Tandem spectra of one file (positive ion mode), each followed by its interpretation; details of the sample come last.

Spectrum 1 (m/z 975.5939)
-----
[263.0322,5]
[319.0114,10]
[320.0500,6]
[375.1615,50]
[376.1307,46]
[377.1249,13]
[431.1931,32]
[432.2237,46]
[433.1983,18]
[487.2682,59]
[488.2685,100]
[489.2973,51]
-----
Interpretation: Ion formula probably C58H87O8P2+. What was isolated is the M+2 isotope of that ion. Confidence 0.68. It comes off at 169 s.

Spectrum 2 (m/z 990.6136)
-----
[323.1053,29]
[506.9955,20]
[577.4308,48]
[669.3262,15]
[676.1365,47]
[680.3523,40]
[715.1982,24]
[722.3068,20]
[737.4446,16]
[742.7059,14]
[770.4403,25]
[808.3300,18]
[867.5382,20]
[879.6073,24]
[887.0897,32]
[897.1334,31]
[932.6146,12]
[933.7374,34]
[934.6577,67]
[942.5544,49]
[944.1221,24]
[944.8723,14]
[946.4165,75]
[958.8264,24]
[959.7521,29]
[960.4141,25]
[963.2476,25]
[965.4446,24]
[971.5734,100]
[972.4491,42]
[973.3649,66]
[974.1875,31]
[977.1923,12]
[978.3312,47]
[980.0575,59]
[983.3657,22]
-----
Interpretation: Ion formula probably C58H90NO8P2+. Another ion of the same compound would help confirm this. It comes off at 172 s.

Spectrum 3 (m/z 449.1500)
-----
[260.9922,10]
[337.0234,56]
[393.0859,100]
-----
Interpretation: Losses from the precursor: C4H8 to 393.0859. Ranked ion formulas (unconfirmed): C20H25N4O6S+ (score 0.09, explains 95%). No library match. It comes off at 176 s.

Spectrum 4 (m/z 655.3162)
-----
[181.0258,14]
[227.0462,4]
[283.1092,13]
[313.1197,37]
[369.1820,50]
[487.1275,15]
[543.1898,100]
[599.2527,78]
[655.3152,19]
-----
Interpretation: Losses from the precursor: C4H8 to 599.2527. Ranked ion formulas (unconfirmed): C40H44N2NaO5+ (score 0.24, explains 100%). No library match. It comes off at 178 s.

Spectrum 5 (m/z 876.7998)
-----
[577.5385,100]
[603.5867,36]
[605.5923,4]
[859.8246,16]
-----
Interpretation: The ion is C55H106NO6+. This scan alone may not settle the call. It comes off at 182 s.

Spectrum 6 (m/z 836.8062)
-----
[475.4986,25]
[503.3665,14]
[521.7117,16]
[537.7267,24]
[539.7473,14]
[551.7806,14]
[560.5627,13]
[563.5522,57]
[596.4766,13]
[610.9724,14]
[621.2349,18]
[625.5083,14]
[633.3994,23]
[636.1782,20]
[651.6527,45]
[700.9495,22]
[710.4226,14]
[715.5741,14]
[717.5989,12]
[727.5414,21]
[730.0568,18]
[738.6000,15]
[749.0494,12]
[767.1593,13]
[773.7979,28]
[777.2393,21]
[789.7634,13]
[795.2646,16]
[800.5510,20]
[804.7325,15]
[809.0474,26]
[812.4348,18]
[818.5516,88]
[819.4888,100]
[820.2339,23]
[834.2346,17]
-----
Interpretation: Ion formula probably C53H106NO5+. This scan alone may not settle the call. Much of the strong signal is not assigned to this ion. It comes off at 183 s.

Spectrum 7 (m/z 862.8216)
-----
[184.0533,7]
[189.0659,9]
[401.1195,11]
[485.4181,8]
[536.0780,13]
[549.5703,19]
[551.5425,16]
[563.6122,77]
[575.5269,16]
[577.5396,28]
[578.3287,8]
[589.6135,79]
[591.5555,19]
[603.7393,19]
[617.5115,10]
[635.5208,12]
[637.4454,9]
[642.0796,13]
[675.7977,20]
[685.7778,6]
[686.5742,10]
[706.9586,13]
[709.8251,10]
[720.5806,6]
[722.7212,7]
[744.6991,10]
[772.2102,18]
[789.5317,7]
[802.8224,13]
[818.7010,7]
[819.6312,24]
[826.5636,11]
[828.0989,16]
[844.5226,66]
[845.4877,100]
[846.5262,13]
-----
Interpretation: Ion formula probably C55H108NO5+. This scan alone may not settle the call. It comes off at 184 s.

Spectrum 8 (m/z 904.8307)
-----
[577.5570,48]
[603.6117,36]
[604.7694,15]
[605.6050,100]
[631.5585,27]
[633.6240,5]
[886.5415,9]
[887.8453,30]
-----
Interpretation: Ion formula probably C57H110NO6+. It comes off at 185 s.

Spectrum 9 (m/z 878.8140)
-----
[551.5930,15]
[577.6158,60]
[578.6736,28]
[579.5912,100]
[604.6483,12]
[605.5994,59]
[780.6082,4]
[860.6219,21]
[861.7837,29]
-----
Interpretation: Ion formula probably C55H108NO6+. This scan alone may not settle the call. It comes off at 186 s.

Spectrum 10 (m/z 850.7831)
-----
[549.7772,8]
[551.5103,67]
[577.6165,100]
[579.6656,4]
[605.6561,5] [C42H85O+]
[832.5111,8]
[833.8074,15]
-----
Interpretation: Ion formula probably C53H104NO6+. Confidence 0.51. It comes off at 187 s.

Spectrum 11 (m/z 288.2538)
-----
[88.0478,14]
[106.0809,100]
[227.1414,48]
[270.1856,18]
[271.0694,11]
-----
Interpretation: Ion formula probably C16H34NO3+. Much of the strong signal is not assigned to this ion. It comes off at 189 s.

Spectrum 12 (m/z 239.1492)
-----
[104.9923,14]
[133.0859,100] [C6H13O3+]
[138.0003,14]
[151.0964,8] [C6H15O4+ (C4H8O2 lost)]
[151.9591,6]
[162.0003,7]
[177.1120,12] [C8H17O4+ (C2H6O2 lost)]
[179.0267,15]
[179.0698,5]
[180.9947,9]
[194.0058,12]
[195.1221,8] [C8H19O5+ (C2H4O lost)]
[239.1493,18] [C10H23O6+ (precursor)]
-----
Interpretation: Likely pentaethylene glycol, OCCOCCOCCOCCOCCO (C10H22O6, [M+H]+). This scan alone may not settle the call. Confidence 0.78. It comes off at 191 s.
Possible structures for C10H22O6 [M+H]+ (probability): pentaethylene glycol, OCCOCCOCCOCCOCCO: 0.78 | none of these: 0.22

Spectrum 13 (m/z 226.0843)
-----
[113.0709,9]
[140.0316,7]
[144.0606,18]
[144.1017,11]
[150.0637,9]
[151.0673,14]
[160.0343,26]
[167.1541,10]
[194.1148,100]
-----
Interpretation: No formula scored well. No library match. It comes off at 192 s.

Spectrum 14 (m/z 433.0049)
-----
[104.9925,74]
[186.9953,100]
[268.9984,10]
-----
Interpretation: Reads as salt cluster ion (C10H15O10Na6+). Confidence 0.87. It comes off at 195 s.

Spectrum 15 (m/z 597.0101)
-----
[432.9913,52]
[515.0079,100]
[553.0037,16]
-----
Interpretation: Reads as salt cluster ion (C14H21O14Na8+). This scan alone may not settle the call. Confidence 0.92. It comes off at 196 s.

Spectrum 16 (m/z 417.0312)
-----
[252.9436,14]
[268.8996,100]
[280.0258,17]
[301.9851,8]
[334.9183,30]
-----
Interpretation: Likely inorganic or metal-containing ion. Confidence 0.65. It comes off at 197 s.

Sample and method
Species: Homo sapiens
MS platform: LTQ Orbitrap Velos
Treatment: pandemic H1N1 influenza virus (Cal04)
Strain: Calu-3
Method: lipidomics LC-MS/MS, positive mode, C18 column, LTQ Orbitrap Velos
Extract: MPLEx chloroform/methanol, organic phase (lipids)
Time: 12 h
Material: cultured lung cells, lipid extract
Project: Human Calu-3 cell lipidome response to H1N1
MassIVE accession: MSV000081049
